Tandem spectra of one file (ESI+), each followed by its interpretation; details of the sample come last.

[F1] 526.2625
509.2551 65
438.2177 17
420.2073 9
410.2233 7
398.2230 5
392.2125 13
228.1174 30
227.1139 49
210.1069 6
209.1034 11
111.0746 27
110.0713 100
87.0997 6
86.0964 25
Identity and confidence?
[M+H]+ of C22H35N7O8; a weak lead is CC(C)CC(NC(=O)CNC(=O)C(N)CCC(=O)O)C(=O)NC(Cc1cnc[nH]1)C(=O)NC(C)C(=O)O or something close to it. Likely class: Polypeptides. Estimated probability 0.52. tR 113 s.
Peaks:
  410.2233 C15H32N5O8+
  227.1139 C9H15N4O3+
  209.1034 C9H13N4O2+
  110.0713 C5H8N3+
  86.0964 C5H12N+
Ranked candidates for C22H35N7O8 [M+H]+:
  CC(C)CC(NC(=O)CNC(=O)C(N)CCC(=O)O)C(=O)NC(Cc1cnc[nH]1)C(=O)NC(C)C(=O)O 0.11
  not listed 0.89

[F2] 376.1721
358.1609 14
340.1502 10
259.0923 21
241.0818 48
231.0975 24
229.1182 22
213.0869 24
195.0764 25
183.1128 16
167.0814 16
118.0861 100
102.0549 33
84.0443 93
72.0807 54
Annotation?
[M+H]+ of C15H25N3O8; a weak lead is Glu-Glu-Val, CC(C)C(NC(=O)C(CCC(=O)O)NC(=O)C(N)CCC(=O)O)C(=O)O or something close to it. Likely class: Polypeptides. Estimated probability 0.58. tR 114 s.
Peaks:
  358.1609 C15H24N3O7+
  340.1502 C15H22N3O6+
  259.0923 C10H15N2O6+
  241.0818 C10H13N2O5+
  231.0975 C9H15N2O5+
  229.1182 C10H17N2O4+
  213.0869 C9H13N2O4+
  195.0764 C9H11N2O3+
  183.1128 C9H15N2O2+
  167.0814 C8H11N2O2+
  118.0861 C5H12NO2+
  102.0549 C4H8NO2+
  84.0443 C4H6NO+
  72.0807 C4H10N+
Ranked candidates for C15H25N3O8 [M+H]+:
  Glu-Glu-Val, CC(C)C(NC(=O)C(CCC(=O)O)NC(=O)C(N)CCC(=O)O)C(=O)O 0.58
  not listed 0.42

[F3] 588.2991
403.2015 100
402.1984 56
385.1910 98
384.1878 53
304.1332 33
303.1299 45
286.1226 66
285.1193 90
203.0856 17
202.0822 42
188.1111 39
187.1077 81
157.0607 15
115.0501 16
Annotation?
Ion C24H42N7O10+, likely [M+H]+ of C24H41N7O10; structure open. Estimated probability 0.81. tR 146 s.
Peaks:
  402.1984 C16H28N5O7+
  384.1878 C16H26N5O6+
  304.1332 C20H18NO2+
  303.1299 C11H19N4O6+
  286.1226 C20H16NO+
  285.1193 C11H17N4O5+
  202.0822 C7H12N3O4+
  187.1077 C8H15N2O3+
  157.0607 C6H9N2O3+
  115.0501 C4H7N2O2+

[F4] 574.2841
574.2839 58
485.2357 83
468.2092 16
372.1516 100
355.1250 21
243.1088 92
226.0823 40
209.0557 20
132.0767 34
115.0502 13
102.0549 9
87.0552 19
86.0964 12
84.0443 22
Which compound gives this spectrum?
Ion C23H40N7O10+, likely [M+H]+ of C23H39N7O10; structure open. A better scan would help confirm this. Estimated probability 0.92. tR 154 s.
Peaks:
  574.2839 precursor
  485.2357 C20H33N6O8+
  468.2092 C20H30N5O8+
  372.1516 C14H22N5O7+
  355.1250 C14H19N4O7+
  243.1088 C9H15N4O4+
  226.0823 C9H12N3O4+
  209.0557 C9H9N2O4+
  132.0767 C4H10N3O2+
  115.0502 C4H7N2O2+
  102.0549 C4H8NO2+
  87.0552 C3H7N2O+
  86.0964 C5H12N+
  84.0443 C4H6NO+

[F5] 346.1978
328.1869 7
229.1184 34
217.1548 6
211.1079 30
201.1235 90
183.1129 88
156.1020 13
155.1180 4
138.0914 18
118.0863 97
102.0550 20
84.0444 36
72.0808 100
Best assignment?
[M+H]+ of C15H27N3O6; a weak lead is Glu-Val-Val, CC(C)C(NC(=O)C(NC(=O)C(N)CCC(=O)O)C(C)C)C(=O)O or something close to it. Likely class: Polypeptides. Estimated probability 0.59. tR 157 s.
Peaks:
  328.1869 C15H26N3O5+
  229.1184 C10H17N2O4+
  217.1548 C10H21N2O3+
  211.1079 C10H15N2O3+
  201.1235 C9H17N2O3+
  183.1129 C9H15N2O2+
  156.1020 C8H14NO2+
  155.1180 C8H15N2O+
  138.0914 C8H12NO+
  118.0863 C5H12NO2+
  102.0550 C4H8NO2+
  84.0444 C4H6NO+
  72.0808 C4H10N+
Ranked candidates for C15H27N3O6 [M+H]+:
  Glu-Val-Val, CC(C)C(NC(=O)C(NC(=O)C(N)CCC(=O)O)C(C)C)C(=O)O 0.59
  not listed 0.41

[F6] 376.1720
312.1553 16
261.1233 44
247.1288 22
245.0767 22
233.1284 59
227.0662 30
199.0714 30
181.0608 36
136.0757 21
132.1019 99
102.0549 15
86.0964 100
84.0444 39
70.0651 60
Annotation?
[M+H]+ of C15H25N3O8; a weak lead is Glu-Asp-Ile, CCC(C)C(NC(=O)C(CC(=O)O)NC(=O)C(N)CCC(=O)O)C(=O)O or something close to it. Likely class: Polypeptides. Estimated probability 0.52. tR 159 s.
Peaks:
  312.1553 C14H22N3O5+
  261.1233 C14H17N2O3+
  247.1288 C10H19N2O5+
  245.0767 C9H13N2O6+
  233.1284 C13H17N2O2+
  227.0662 C9H11N2O5+
  199.0714 C8H11N2O4+
  181.0608 C8H9N2O3+
  136.0757 C8H10NO+
  132.1019 C6H14NO2+
  102.0549 C4H8NO2+
  86.0964 C5H12N+
  84.0444 C4H6NO+
  70.0651 C4H8N+
Ranked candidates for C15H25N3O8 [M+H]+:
  Glu-Asp-Ile, CCC(C)C(NC(=O)C(CC(=O)O)NC(=O)C(N)CCC(=O)O)C(=O)O 0.26
  Glu-Asp-Leu, CC(C)CC(NC(=O)C(CC(=O)O)NC(=O)C(N)CCC(=O)O)C(=O)O 0.05
  not listed 0.69

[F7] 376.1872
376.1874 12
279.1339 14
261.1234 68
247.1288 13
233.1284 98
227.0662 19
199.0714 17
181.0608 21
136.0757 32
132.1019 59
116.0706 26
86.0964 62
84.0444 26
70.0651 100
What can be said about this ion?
[M+H]+ of C19H25N3O5; a weak lead is Pro-Tyr-Pro, O=C(NC(Cc1ccc(O)cc1)C(=O)N1CCCC1C(=O)O)C1CCCN1 or something close to it. Estimated probability 0.51. tR 161 s.
Peaks:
  376.1874 precursor
  279.1339 C14H19N2O4+
  261.1234 C14H17N2O3+
  247.1288 C10H19N2O5+
  233.1284 C13H17N2O2+
  227.0662 C9H11N2O5+
  199.0714 C8H11N2O4+
  181.0608 C8H9N2O3+
  136.0757 C8H10NO+
  132.1019 C6H14NO2+
  116.0706 C5H10NO2+
  86.0964 C5H12N+
  84.0444 C4H6NO+
  70.0651 C4H8N+
Ranked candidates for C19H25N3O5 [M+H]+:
  Pro-Tyr-Pro, O=C(NC(Cc1ccc(O)cc1)C(=O)N1CCCC1C(=O)O)C1CCCN1 0.12
  not listed 0.88

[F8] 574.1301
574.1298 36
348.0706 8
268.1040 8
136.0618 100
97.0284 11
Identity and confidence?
Ion C19H25N7O12P+, likely [M+H]+ of C19H24N7O12P; structure open. Estimated probability 0.99. tR 161 s.
Peaks:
  574.1298 precursor
  268.1040 C10H14N5O4+
  136.0618 C5H6N5+
  97.0284 C5H5O2+
Ranked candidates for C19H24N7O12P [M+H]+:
  Nc1ncnc2c1ncn2C1OC(CO)C(OP(=O)(O)OCC2OC(n3ccc(=O)[nH]c3=O)C(O)C2O)C1O 0.25
  Uridylyladenosine, Nc1ncnc2c1ncn2C1OC(COP(=O)(O)OC2C(CO)OC(n3ccc(=O)[nH]c3=O)C2O)C(O)C1O 0.17
  not listed 0.58

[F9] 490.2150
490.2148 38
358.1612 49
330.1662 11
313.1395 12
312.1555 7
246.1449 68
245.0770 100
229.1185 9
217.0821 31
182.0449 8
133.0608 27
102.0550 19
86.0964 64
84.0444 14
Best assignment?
Likely magnesium adduct ion: MgC18H34N4O10+. Estimated probability 0.54. tR 168 s.

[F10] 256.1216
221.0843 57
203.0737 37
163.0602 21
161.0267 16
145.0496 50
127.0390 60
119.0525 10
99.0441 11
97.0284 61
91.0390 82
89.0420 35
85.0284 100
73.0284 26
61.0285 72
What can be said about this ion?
[M+NH4]+ of C9H18O5S; best candidate, uncertain: IPTG, CC(C)SC1OC(CO)C(O)C(O)C1O. Likely class: Organooxygen compounds. Estimated probability 0.58. tR 173 s.
Peaks:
  221.0843 C9H17O4S+
  203.0737 C9H15O3S+
  163.0602 C6H11O5+
  161.0267 C6H9O3S+
  145.0496 C6H9O4+
  127.0390 C6H7O3+
  119.0525 C5H11OS+
  99.0441 C5H7O2+
  97.0284 C5H5O2+
  91.0390 C3H7O3+
  89.0420 C4H9S+
  85.0284 C4H5O2+
  73.0284 C3H5O2+
  61.0285 C2H5O2+
Ranked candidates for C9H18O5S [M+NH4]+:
  IPTG, CC(C)SC1OC(CO)C(O)C(O)C1O 0.58
  2-(hydroxymethyl)-6-propylsulfanyloxane-3,4,5-triol, CCCSC1OC(CO)C(O)C(O)C1O 0.11
  CC(C)SC1OC(C(O)CO)C(O)C1O 0.04
  CCCSC1OC(C(O)CO)C(O)C1O 0.03
  not listed 0.24

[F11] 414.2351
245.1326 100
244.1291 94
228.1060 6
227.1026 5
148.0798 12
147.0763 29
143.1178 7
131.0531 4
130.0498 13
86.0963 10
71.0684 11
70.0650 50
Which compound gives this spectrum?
Ion C18H32N5O6+, likely [M+H]+ of C18H31N5O6; structure open. Likely class: Polypeptides. Estimated probability 1.00. tR 173 s.
Peaks:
  244.1291 C10H18N3O4+
  227.1026 C10H15N2O4+
  147.0763 C5H11N2O3+
  143.1178 C7H15N2O+
  130.0498 C5H8NO3+
  86.0963 C5H12N+
  70.0650 C4H8N+
Ranked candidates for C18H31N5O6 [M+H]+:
  CCC(C)C(NC(=O)CN)C(=O)N1CCCC1C(=O)NC(CCC(N)=O)C(=O)O (in silico) 0.06
  CC(C)CC(NC(=O)CN)C(=O)N1CCCC1C(=O)NC(CCC(N)=O)C(=O)O (in silico) 0.04
  not listed 0.90

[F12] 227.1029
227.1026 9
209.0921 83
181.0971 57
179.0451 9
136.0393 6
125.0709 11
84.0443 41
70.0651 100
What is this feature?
[M+H]+ of C10H14N2O4; a weak lead is Cyclo(Pro-Glu), O=C(O)CCC1NC(=O)C2CCCN2C1=O or something close to it. Likely class: Carboxylic acids and derivatives. Estimated probability 0.62. tR 178 s.
Peaks:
  227.1026 precursor
  209.0921 C10H13N2O3+
  181.0971 C9H13N2O2+
  179.0451 C8H7N2O3+
  136.0393 C7H6NO2+
  125.0709 C6H9N2O+
  84.0443 C4H6NO+
  70.0651 C4H8N+
Ranked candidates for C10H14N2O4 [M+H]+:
  Cyclo(Pro-Glu), O=C(O)CCC1NC(=O)C2CCCN2C1=O 0.62
  CC(C(=O)O)N1CC(=O)N2CCCC2C1=O 0.04
  not listed 0.34

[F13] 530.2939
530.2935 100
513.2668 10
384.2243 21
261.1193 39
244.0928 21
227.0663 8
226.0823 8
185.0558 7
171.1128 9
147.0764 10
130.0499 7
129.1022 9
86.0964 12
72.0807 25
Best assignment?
[M+H]+ of C22H39N7O8; a weak lead is CCC(C)C(N)C(=O)NCC(=O)NC(C(=O)NC(CC(N)=O)C(=O)NC(CCC(N)=O)C(=O)O)C(C)C or something close to it. Likely class: Polypeptides. Estimated probability 0.51. tR 180 s.
Peaks:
  530.2935 precursor
  513.2668 C22H37N6O8+
  384.2243 C17H30N5O5+
  261.1193 C9H17N4O5+
  244.0928 C9H14N3O5+
  227.0663 C9H11N2O5+
  226.0823 C9H12N3O4+
  185.0558 C7H9N2O4+
  171.1128 C8H15N2O2+
  147.0764 C5H11N2O3+
  130.0499 C5H8NO3+
  129.1022 C6H13N2O+
  86.0964 C5H12N+
  72.0807 C4H10N+
Ranked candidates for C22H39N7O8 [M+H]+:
  CCC(C)C(N)C(=O)NCC(=O)NC(C(=O)NC(CC(N)=O)C(=O)NC(CCC(N)=O)C(=O)O)C(C)C 0.11
  CC(C)CC(N)C(=O)NCC(=O)NC(C(=O)NC(CC(N)=O)C(=O)NC(CCC(N)=O)C(=O)O)C(C)C (in silico) 0.03
  not listed 0.86

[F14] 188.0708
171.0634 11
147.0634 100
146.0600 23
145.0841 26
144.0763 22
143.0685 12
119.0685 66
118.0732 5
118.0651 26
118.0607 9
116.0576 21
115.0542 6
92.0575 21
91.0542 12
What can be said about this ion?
The ion is C11H10NO2+. Some main peaks are unassigned, so the spectrum may be mixed. tR 183 s.

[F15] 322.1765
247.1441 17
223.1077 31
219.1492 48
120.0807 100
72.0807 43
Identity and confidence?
[M+H]+ of C16H23N3O4; probably Val-Phe-Gly, CC(C)C(N)C(=O)NC(Cc1ccccc1)C(=O)NCC(=O)O or a near isomer. Likely class: Polypeptides. Estimated probability 0.77. tR 184 s.
Peaks:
  247.1441 C14H19N2O2+
  223.1077 C11H15N2O3+
  219.1492 C13H19N2O+
  120.0807 C8H10N+
  72.0807 C4H10N+
Ranked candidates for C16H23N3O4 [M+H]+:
  Val-Phe-Gly, CC(C)C(N)C(=O)NC(Cc1ccccc1)C(=O)NCC(=O)O 0.77
  not listed 0.23

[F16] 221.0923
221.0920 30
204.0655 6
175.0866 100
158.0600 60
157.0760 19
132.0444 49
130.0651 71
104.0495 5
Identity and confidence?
[M+H]+ of C11H12N2O3; best candidate, uncertain: Oxindolylalanine, NC(CC1C(=O)Nc2ccccc21)C(=O)O. Likely class: Indoles and derivatives. Estimated probability 0.64. tR 184 s.
Peaks:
  221.0920 precursor
  204.0655 C11H10NO3+
  175.0866 C10H11N2O+
  158.0600 C10H8NO+
  157.0760 C10H9N2+
  132.0444 C8H6NO+
  130.0651 C9H8N+
  104.0495 C7H6N+
Ranked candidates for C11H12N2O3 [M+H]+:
  Oxindolylalanine, NC(CC1C(=O)Nc2ccccc21)C(=O)O 0.64
  O=C(O)C1CC2c3ccccc3NOC2N1 0.04
  2-(3-amino-2-oxo-3,4-dihydro-1H-quinolin-4-yl)acetic acid, NC1C(=O)Nc2ccccc2C1CC(=O)O 0.04
  O=C(O)C1CC2(O)c3ccccc3NC2N1 0.03
  not listed 0.25

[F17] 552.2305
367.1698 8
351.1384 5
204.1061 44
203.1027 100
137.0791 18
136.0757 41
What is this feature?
[M+H]+ of C24H33N5O10; a weak lead is CC(NC(=O)C(N)CC(=O)O)C(=O)NC(Cc1ccc(O)cc1)C(=O)N1CCCC1C(=O)NC(CO)C(=O)O or something close to it. Likely class: Polypeptides. Estimated probability 0.53. tR 188 s.
Peaks:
  203.1027 C8H15N2O4+
  136.0757 C8H10NO+
Ranked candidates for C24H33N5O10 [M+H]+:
  CC(NC(=O)C(N)CC(=O)O)C(=O)NC(Cc1ccc(O)cc1)C(=O)N1CCCC1C(=O)NC(CO)C(=O)O 0.36
  not listed 0.64

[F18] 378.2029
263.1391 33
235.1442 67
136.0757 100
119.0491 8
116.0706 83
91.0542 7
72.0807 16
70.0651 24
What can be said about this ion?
[M+H]+ of C19H27N3O5; a weak lead is Tyr-Val-Pro, CC(C)C(NC(=O)C(N)Cc1ccc(O)cc1)C(=O)N1CCCC1C(=O)O or something close to it. Likely class: Carboxylic acids and derivatives. Estimated probability 0.52. tR 190 s.
Peaks:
  263.1391 C14H19N2O3+
  235.1442 C13H19N2O2+
  136.0757 C8H10NO+
  119.0491 C8H7O+
  116.0706 C5H10NO2+
  91.0542 C7H7+
  72.0807 C4H10N+
  70.0651 C4H8N+
Ranked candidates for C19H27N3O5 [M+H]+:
  Val-Tyr-Pro, CC(C)C(N)C(=O)NC(Cc1ccc(O)cc1)C(=O)N1CCCC1C(=O)O 0.27
  Tyr-Val-Pro, CC(C)C(NC(=O)C(N)Cc1ccc(O)cc1)C(=O)N1CCCC1C(=O)O 0.20
  not listed 0.53

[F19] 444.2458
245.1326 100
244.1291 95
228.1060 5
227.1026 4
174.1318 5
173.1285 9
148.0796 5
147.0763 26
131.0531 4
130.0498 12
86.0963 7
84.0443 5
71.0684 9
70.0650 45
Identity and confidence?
Ion C19H34N5O7+, likely [M+H]+ of C19H33N5O7; structure open. Estimated probability 0.99. tR 192 s.
Peaks:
  244.1291 C10H18N3O4+
  227.1026 C10H15N2O4+
  173.1285 C8H17N2O2+
  147.0763 C5H11N2O3+
  130.0498 C5H8NO3+
  86.0963 C5H12N+
  84.0443 C4H6NO+
  70.0650 C4H8N+
Ranked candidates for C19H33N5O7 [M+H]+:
  CCC(C)C(NC(=O)C(N)CO)C(=O)N1CCCC1C(=O)NC(CCC(N)=O)C(=O)O (in silico) 0.07
  CC(C)CC(NC(=O)C(N)CO)C(=O)N1CCCC1C(=O)NC(CCC(N)=O)C(=O)O (in silico) 0.06
  not listed 0.87

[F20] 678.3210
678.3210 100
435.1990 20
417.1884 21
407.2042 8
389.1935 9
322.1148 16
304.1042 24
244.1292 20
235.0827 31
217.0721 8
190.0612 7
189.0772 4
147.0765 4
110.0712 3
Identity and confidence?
Tentative composition C29H44N9O10+. Likely class: Polypeptides. Estimated probability 0.85. tR 192 s.
Peaks:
  678.3210 precursor
  435.1990 C19H27N6O6+
  417.1884 C19H25N6O5+
  407.2042 C18H27N6O5+
  389.1935 C18H25N6O4+
  322.1148 C13H16N5O5+
  304.1042 C13H14N5O4+
  244.1292 C10H18N3O4+
  235.0827 C10H11N4O3+
  217.0721 C10H9N4O2+
  190.0612 C9H8N3O2+
  189.0772 C9H9N4O+
  147.0765 C5H11N2O3+
  110.0712 C5H8N3+

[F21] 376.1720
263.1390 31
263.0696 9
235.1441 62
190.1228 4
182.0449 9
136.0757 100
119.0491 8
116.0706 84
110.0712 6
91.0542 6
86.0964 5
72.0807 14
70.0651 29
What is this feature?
Ion C15H26N3O8+, likely [M+H]+ of C15H25N3O8; structure open. A better scan would help confirm this. Estimated probability 0.87. tR 193 s.
Peaks:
  263.1390 C14H19N2O3+
  235.1441 C13H19N2O2+
  190.1228 C12H16NO+
  182.0449 C8H8NO4+
  136.0757 C8H10NO+
  119.0491 C8H7O+
  116.0706 C5H10NO2+
  110.0712 C5H8N3+
  91.0542 C7H7+
  86.0964 C5H12N+
  72.0807 C4H10N+
  70.0651 C4H8N+
Ranked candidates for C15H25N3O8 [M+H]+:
  Asp-Glu-Leu, CC(C)CC(NC(=O)C(CCC(=O)O)NC(=O)C(N)CC(=O)O)C(=O)O 0.08
  Asp-Glu-Ile, CCC(C)C(NC(=O)C(CCC(=O)O)NC(=O)C(N)CC(=O)O)C(=O)O 0.05
  Glu-Asp-Ile, CCC(C)C(NC(=O)C(CC(=O)O)NC(=O)C(N)CCC(=O)O)C(=O)O 0.03
  not listed 0.84

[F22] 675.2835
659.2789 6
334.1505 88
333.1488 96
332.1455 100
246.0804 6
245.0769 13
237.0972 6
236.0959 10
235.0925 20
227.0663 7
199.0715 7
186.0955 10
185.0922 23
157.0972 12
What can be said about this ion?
Ion C27H43N6O14+, likely [M+H]+ of C27H42N6O14; structure open. Estimated probability 0.71. tR 194 s.
Peaks:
  334.1505 C15H20N5O4+
  333.1488 C22H21O3+
  332.1455 C13H22N3O7+
  245.0769 C9H13N2O6+
  235.0925 C8H15N2O6+
  227.0663 C9H11N2O5+
  199.0715 C8H11N2O4+
  185.0922 C8H13N2O3+
  157.0972 C7H13N2O2+

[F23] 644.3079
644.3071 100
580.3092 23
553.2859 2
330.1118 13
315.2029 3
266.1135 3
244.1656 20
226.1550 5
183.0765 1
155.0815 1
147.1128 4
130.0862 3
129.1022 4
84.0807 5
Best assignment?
Tentative composition C27H46N7O9S+. Estimated probability 0.68. tR 195 s.
Peaks:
  644.3071 precursor
  580.3092 C26H42N7O8+
  553.2859 C26H41N4O9+
  315.2029 C14H27N4O4+
  266.1135 C12H16N3O4+
  244.1656 C11H22N3O3+
  226.1550 C11H20N3O2+
  183.0765 C8H11N2O3+
  155.0815 C7H11N2O2+
  147.1128 C6H15N2O2+
  130.0862 C6H12NO2+
  129.1022 C6H13N2O+
  84.0807 C5H10N+

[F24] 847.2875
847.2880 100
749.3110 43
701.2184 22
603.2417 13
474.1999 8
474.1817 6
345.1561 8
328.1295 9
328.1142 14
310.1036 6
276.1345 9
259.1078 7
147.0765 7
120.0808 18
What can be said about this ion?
Ion C32H48N8O17P+, likely [M+H]+ of C32H47N8O17P; structure open. Likely class: Polypeptides. Estimated probability 0.83. tR 202 s.
Peaks:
  847.2880 precursor
  749.3110 C32H45N8O13+
  276.1345 C14H18N3O3+
  259.1078 C14H15N2O3+
  147.0765 C5H11N2O3+
  120.0808 C8H10N+
Ranked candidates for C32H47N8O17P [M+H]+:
  NC(=O)CCC(NC(=O)C(CCC(=O)O)NC(=O)C(CCC(=O)O)NC(=O)C(COP(=O)(O)O)NC(=O)C(CCC(N)=O)NC(=O)C(N)Cc1ccccc1)C(=O)O (in silico) 0.14
  not listed 0.86

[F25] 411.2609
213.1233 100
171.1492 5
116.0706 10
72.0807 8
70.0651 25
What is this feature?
[M+H]+ of C20H34N4O5; probably CC(C)C(N)C(=O)NC(C(=O)N1CCCC1C(=O)N1CCCC1C(=O)O)C(C)C or a near isomer. Likely class: Polypeptides. Estimated probability 0.76. tR 204 s.
Peaks:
  213.1233 C10H17N2O3+
  171.1492 C9H19N2O+
  116.0706 C5H10NO2+
  72.0807 C4H10N+
  70.0651 C4H8N+
Ranked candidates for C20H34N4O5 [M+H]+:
  CC(C)C(N)C(=O)NC(C(=O)N1CCCC1C(=O)N1CCCC1C(=O)O)C(C)C 0.76
  not listed 0.24

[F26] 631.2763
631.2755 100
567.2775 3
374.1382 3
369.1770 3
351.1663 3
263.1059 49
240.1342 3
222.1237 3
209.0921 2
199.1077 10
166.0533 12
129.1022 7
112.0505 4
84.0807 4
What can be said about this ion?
Ion C26H43N6O10S+, likely [M+H]+ of C26H42N6O10S; structure open. A better scan would help confirm this. Estimated probability 0.88. tR 205 s.
Peaks:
  631.2755 precursor
  567.2775 C25H39N6O9+
  369.1770 C16H25N4O6+
  351.1663 C16H23N4O5+
  240.1342 C11H18N3O3+
  222.1237 C11H16N3O2+
  209.0921 C10H13N2O3+
  199.1077 C9H15N2O3+
  166.0533 C5H12NO3S+
  129.1022 C6H13N2O+
  112.0505 C4H6N3O+
  84.0807 C5H10N+
Ranked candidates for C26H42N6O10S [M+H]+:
  CS(=O)CCC(NC(=O)C1CCCN1C(=O)C(CCC(=O)O)NC(=O)C(CCCCN)NC(=O)C1CCC(=O)N1)C(=O)O (in silico) 0.17
  not listed 0.83

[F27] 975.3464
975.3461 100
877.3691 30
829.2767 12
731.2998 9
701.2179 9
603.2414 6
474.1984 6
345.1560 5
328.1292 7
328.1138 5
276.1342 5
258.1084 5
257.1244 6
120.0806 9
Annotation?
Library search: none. No confident formula. Losses from the precursor: H3PO4 to 877.3691. Small ions: 120.0806 C8H10N+. Often a marker: 120.0806 (phenylalanine immonium); isomers are possible. tR 209 s.

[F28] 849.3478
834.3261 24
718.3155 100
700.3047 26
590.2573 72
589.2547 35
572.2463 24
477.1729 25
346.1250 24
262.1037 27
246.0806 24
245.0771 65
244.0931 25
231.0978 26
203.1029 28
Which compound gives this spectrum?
Ion C33H53N8O18+, likely [M+H]+ of C33H52N8O18; structure open. Likely class: Carboxylic acids and derivatives. A better scan would help confirm this. Estimated probability 0.76. tR 215 s.
Peaks:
  590.2573 C26H36N7O9+
  477.1729 C20H25N6O8+
  231.0978 C9H15N2O5+

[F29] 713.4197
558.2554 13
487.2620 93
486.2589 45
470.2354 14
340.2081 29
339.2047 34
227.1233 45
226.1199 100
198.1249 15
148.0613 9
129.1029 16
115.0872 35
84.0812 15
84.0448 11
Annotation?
Tentative composition C32H57N8O10+. Estimated probability 0.77. tR 218 s.
Peaks:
  487.2620 C19H35N8O7+
  470.2354 C19H32N7O7+
  339.2047 C17H23N8+
  226.1199 C12H18O4+•
  129.1029 C6H13N2O+
  115.0872 C5H11N2O+
  84.0812 C5H10N+
  84.0448 C4H6NO+

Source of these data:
Organism or sample type: Escherichia coli
Acquired on: Orbitrap Fusion Lumos
Preparation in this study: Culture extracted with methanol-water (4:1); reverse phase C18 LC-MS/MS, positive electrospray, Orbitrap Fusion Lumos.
Material: bacterial culture
Treatment: taurocholic acid and glycocholic acid
Strain: BL21(DE3)
Genotype: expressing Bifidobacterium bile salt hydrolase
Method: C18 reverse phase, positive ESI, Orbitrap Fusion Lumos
Extract: methanol-water (4:1)
Bile acid set: conjugated (TG)
Data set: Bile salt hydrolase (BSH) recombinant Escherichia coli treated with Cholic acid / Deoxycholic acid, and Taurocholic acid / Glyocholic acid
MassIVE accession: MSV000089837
